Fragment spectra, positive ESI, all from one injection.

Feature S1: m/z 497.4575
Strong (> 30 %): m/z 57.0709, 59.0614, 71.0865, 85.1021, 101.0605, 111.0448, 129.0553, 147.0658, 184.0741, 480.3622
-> Small ions: 85.1021 C6H13+, 71.0865 C5H11+, 59.0614 C2H7N2+, 57.0709 C4H9+. tR 6.8 min.

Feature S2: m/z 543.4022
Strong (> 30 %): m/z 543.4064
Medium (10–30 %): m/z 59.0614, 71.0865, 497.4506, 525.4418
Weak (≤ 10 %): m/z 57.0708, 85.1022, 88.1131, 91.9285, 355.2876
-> Best ion formula, uncertain: C32H56NaO5+. Another ion of the same compound would help confirm this. tR 6.8 min.

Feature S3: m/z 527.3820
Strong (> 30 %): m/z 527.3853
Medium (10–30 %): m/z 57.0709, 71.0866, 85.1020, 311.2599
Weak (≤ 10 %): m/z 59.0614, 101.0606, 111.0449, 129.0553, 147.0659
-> Small ions: 85.1020 C6H13+, 71.0866 C5H11+, 59.0614 C2H7N2+, 57.0709 C4H9+. tR 6.8 min.

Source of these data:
Mass spectrometer: Q-Exactive
Preparation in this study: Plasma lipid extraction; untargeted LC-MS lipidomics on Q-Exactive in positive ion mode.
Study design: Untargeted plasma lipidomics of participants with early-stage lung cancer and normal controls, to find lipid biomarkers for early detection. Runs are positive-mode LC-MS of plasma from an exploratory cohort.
Run type: pooled QC
Title: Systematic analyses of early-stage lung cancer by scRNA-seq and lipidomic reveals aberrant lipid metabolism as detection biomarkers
